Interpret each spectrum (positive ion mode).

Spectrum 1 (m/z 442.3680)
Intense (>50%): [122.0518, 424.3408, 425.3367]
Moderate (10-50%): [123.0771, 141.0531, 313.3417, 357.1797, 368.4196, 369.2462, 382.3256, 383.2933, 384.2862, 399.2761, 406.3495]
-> Best ion formula, uncertain: C29H48NO2+. Much of the strong signal is not assigned to this ion. It comes off at 12.5 min.

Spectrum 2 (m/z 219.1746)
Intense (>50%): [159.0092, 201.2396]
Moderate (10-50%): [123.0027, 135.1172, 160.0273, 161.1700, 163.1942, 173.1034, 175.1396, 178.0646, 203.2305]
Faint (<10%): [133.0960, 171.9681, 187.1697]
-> Small ions: 135.1172 C10H15+. No formula scored well. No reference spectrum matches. It comes off at 13.1 min.

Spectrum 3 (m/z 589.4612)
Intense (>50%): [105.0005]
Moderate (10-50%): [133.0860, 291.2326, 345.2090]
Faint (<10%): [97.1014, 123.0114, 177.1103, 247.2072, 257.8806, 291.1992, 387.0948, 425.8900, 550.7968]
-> Small ions: 133.0860 C6H13O3+, 97.1014 C7H13+. Possible markers: 133.0860 (polyethylene glycol unit). Ranked ion formulas (unconfirmed): C32H65N2O5S+ (score 0.13, explains 68%). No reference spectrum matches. It comes off at 16.4 min.

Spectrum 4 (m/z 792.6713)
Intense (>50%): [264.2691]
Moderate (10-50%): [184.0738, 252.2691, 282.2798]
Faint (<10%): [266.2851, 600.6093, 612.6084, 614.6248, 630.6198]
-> Probably HexCer 42:2;O2, C48H91NO8, as [M+H-H2O]+. It comes off at 19.5 min.
Peak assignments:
184.0738: C9H12O4+•
252.2691: C17H34N+
264.2691: C18H34N+
282.2798: C18H36NO+
614.6248: C42H80NO+

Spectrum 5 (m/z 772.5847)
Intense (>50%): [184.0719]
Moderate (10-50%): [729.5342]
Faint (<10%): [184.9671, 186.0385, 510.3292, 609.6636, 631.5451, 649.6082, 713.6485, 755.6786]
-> Best ion formula, uncertain: C43H83NO8P+. It comes off at 19.8 min.

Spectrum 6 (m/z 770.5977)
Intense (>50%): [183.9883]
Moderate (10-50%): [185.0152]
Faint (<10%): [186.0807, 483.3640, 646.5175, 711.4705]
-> Best ion formula, uncertain: C44H83NO7P+. The selected precursor is its M+2 isotope peak. It comes off at 19.8 min.

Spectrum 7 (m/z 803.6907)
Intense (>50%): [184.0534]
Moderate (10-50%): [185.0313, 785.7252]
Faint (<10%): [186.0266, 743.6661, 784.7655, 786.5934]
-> Best ion formula, uncertain: C46H94N2O6P+. The selected precursor is its M+2 isotope peak. It comes off at 23.6 min.

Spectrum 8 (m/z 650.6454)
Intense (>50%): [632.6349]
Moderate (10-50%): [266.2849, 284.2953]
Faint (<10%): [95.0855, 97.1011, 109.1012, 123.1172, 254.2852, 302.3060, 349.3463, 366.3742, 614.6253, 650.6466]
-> A weak lead: Cer 42:1;O2, C42H83NO3, [M+H]+. It comes off at 23.7 min.
Peak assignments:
266.2849: C18H36N+
284.2953: C18H38NO+
302.3060: C18H40NO2+
614.6253: C42H80NO+
632.6349: C42H82NO2+
650.6466: C42H84NO3+ precursor

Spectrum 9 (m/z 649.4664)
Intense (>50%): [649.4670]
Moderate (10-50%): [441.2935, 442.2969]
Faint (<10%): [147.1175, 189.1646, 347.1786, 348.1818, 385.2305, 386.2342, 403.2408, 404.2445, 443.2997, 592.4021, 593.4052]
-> Best ion formula, uncertain: C42H64O3P+. The selected precursor is its M+2 isotope peak. It comes off at 24.5 min.

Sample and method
Sample origin: Homo sapiens
Mass spectrometer: LTQ Velos ETD
Clinical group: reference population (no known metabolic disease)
Material: cerebrospinal fluid
Method: lipidomics LC-MS/MS positive mode
Dataset: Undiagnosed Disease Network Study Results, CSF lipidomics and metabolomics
